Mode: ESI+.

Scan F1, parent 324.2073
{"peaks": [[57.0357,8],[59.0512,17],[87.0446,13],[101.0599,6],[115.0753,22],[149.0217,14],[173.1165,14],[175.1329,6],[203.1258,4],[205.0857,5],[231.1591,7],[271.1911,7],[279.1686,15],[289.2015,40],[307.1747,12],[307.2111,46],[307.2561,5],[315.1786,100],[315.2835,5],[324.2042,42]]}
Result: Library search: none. Formula: undetermined. Fragments with one fitting formula: 101.0599 C5H9O2+, 87.0446 C4H7O2+. Eluted at 12 s.

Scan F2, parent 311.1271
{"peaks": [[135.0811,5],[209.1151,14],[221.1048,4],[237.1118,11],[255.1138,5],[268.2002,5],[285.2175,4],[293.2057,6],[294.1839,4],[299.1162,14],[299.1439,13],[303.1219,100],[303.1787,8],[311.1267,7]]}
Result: Ion formula probably C19H19O4+. The call may need more than this one scan. Much of the strong signal is not assigned to this ion. Eluted at 29 s.

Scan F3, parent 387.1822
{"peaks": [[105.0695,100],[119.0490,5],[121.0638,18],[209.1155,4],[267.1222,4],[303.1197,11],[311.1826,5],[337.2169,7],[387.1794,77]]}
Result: Peaks explained: 267.1222 C14H19O5+, 121.0638 C8H9O+, 119.0490 C8H7O+, 105.0695 C8H9+. C22H27O6+; most likely C22H26O6 as [M+H]+. No structure assigned. Eluted at 30 s.
Chance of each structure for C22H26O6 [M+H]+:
  Cc1ccc(C2OC3COC(c4ccc(C)cc4)OC3C(C(O)CO)O2)cc1: 0.51
  Cc1ccc(C2OCC(C3OC(c4ccc(C)cc4)OC3C(O)CO)O2)cc1: 0.05
  Cc1ccc(C2OCC(C(O)C(O)C3COC(c4ccc(C)cc4)O3)O2)cc1: 0.04
  something else: 0.40

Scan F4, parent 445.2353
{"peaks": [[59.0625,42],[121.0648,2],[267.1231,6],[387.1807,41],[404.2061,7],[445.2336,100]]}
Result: Ion formula probably C24H33N2O6+. Another ion of the same compound would help confirm this. Eluted at 30 s.

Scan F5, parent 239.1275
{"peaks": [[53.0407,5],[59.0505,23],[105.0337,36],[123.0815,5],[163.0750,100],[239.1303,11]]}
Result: C13H19O4+; most likely C13H18O4 as [M+H]+. No structure assigned. This scan alone may not settle the call. Eluted at 31 s.
Chance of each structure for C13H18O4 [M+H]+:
  1-(1-hydroxypropan-2-yloxy)propan-2-yl benzoate, CC(CO)OCC(C)OC(=O)c1ccccc1: 0.18
  1-(2-hydroxypropoxy)propan-2-yl benzoate, CC(O)COCC(C)OC(=O)c1ccccc1: 0.16
  2-(2-hydroxypropoxy)propyl benzoate, CC(O)COC(C)COC(=O)c1ccccc1: 0.03
  something else: 0.63

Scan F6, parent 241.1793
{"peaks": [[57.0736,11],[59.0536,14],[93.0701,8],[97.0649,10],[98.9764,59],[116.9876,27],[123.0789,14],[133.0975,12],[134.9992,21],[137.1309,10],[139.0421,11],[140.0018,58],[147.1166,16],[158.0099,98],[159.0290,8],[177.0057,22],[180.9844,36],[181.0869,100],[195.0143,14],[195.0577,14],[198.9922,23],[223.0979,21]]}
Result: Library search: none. Formula: undetermined. Fragments with one fitting formula: 97.0649 C6H9O+, 93.0701 C7H9+. Eluted at 33 s.

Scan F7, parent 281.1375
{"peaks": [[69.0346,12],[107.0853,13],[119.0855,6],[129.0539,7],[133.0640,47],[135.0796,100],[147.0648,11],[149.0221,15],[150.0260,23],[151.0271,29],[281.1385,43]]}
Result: C15H21O5+; most likely C15H20O5 as [M+H]+. No structure assigned. Eluted at 42 s.

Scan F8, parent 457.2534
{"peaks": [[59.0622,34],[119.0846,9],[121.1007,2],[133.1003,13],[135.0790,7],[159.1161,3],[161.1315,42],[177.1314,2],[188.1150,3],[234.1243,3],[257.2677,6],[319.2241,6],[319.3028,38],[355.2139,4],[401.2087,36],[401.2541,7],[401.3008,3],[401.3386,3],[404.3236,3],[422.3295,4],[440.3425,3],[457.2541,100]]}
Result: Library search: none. Formula: undetermined. Fragments with one fitting formula: 161.1315 C12H17+, 133.1003 C10H13+, 119.0846 C9H11+. Eluted at 60 s.

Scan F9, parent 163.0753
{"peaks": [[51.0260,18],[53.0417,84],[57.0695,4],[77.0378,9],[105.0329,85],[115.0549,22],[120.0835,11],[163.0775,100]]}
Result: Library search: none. Formula: undetermined. Fragments with one fitting formula: 115.0549 C9H7+, 77.0378 C6H5+. Eluted at 62 s.

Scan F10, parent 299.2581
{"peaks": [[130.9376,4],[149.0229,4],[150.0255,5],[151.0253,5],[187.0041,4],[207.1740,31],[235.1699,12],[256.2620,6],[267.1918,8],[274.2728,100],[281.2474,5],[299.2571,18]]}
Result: Ion formula probably C18H35O3+. Much of the strong signal is not assigned to this ion. Eluted at 62 s.

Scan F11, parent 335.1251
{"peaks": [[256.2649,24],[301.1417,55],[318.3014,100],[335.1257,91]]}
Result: Composition C19H20NaO4+; not identified further. Another ion of the same compound would help confirm this. Much of the strong signal is not assigned to this ion. Eluted at 65 s.

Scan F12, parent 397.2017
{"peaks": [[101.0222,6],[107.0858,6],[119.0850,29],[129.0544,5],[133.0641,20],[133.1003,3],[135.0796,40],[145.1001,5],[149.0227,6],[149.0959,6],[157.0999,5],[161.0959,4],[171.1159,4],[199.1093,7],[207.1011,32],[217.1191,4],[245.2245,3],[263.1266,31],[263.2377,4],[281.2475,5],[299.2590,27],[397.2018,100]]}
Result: Ion formula probably C24H29O5+. Eluted at 68 s.
Chance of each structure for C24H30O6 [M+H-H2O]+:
  Dimethyldibenzylidene sorbitol, Cc1ccc(C2OC3COC(c4ccc(C)c(C)c4)OC3C(C(O)CO)O2)cc1C: 0.10
  Cc1cc(C)cc(C2OC3COC(c4cc(C)cc(C)c4)OC3C(C(O)CO)O2)c1: 0.03
  something else: 0.87

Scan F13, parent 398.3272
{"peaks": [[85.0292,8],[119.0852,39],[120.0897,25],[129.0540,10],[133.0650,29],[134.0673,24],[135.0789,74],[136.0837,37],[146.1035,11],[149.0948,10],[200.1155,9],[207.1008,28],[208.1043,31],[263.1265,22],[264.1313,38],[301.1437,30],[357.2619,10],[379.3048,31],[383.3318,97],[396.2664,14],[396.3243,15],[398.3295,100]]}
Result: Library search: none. Formula: undetermined. Fragments with one fitting formula: 119.0852 C9H11+, 85.0292 C4H5O2+. Eluted at 70 s.

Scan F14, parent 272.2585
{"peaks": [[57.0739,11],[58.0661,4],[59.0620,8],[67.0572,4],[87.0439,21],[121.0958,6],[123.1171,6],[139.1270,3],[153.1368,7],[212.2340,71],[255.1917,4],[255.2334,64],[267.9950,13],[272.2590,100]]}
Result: Ion formula probably C16H34NO2+. The call may need more than this one scan. Eluted at 72 s.

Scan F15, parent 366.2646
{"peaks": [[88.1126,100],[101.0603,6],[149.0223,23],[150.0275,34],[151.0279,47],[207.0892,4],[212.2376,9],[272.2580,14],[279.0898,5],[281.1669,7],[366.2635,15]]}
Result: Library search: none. Formula: undetermined. Fragments with one fitting formula: 101.0603 C5H9O2+, 88.1126 C5H14N+. Eluted at 72 s.

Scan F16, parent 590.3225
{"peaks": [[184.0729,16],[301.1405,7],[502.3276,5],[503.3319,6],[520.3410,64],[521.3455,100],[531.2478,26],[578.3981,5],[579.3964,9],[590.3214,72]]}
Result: Ion formula probably C30H50NNaO7P+. Eluted at 74 s.

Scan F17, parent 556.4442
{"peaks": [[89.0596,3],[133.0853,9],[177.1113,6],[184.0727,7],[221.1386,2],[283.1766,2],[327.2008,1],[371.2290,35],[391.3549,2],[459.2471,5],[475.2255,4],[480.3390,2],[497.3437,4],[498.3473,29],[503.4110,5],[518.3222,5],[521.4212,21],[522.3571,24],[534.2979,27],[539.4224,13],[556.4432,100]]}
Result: Assigned ions: 391.3549 C26H47O2+, 371.2290 C16H35O9+, 221.1386 C10H21O5+, 177.1113 C8H17O4+, 133.0853 C6H13O3+, 89.0596 C4H9O2+. C28H62NO9+; most likely C28H58O9 as [M+NH4]+. No structure assigned. Eluted at 91 s.

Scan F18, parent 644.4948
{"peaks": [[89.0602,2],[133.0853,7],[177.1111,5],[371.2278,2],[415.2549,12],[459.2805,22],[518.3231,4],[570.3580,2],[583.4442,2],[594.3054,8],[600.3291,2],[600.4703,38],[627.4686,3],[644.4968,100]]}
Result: C32H70NO11+; most likely C32H66O11 as [M+NH4]+. No structure assigned. Eluted at 92 s.

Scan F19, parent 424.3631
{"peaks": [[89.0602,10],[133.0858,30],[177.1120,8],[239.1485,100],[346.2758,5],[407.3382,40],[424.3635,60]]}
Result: Main product ions: 407.3382 C22H47O6+, 239.1485 C10H23O6+. [M+NH4]+ of C22H46O6; probably Laureth-5, CCCCCCCCCCCCOCCOCCOCCOCCOCCO or a near isomer. Class: Organooxygen compounds. Eluted at 100 s.
Chance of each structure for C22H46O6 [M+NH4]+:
  Laureth-5, CCCCCCCCCCCCOCCOCCOCCOCCOCCO: 0.78
  CCCCCCCCCCC(C)OCCOCCOCCOCCOCCO: 0.04
  something else: 0.18

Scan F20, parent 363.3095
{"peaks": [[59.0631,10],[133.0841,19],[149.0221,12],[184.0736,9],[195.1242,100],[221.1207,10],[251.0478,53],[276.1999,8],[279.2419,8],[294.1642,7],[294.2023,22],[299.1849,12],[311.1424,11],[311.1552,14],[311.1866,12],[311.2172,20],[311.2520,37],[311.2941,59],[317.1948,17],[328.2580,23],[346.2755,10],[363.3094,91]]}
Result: Ion formula probably C20H43O5+. This scan alone may not settle the call. Eluted at 106 s.

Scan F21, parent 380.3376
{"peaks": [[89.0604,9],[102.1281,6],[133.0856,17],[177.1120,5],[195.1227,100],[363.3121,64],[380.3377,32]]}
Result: [M+NH4]+ of C20H42O5; probably 3,6,9,12-Tetraoxatetracosan-1-ol, CCCCCCCCCCCCOCCOCCOCCOCCO or a near isomer. Class: Organooxygen compounds. Eluted at 107 s.
Chance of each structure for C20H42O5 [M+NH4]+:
  3,6,9,12-Tetraoxatetracosan-1-ol, CCCCCCCCCCCCOCCOCCOCCOCCO: 0.79
  2-[2-[2-[2-(3-methylundecoxy)ethoxy]ethoxy]ethoxy]ethanol, CCCCCCCCC(C)CCOCCOCCOCCOCCO: 0.04
  something else: 0.17

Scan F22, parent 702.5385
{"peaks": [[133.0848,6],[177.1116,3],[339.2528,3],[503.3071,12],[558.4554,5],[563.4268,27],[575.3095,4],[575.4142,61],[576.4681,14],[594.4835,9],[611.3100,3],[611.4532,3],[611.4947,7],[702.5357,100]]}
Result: Ion formula probably C35H76NO12+. The call may need more than this one scan. Eluted at 115 s.

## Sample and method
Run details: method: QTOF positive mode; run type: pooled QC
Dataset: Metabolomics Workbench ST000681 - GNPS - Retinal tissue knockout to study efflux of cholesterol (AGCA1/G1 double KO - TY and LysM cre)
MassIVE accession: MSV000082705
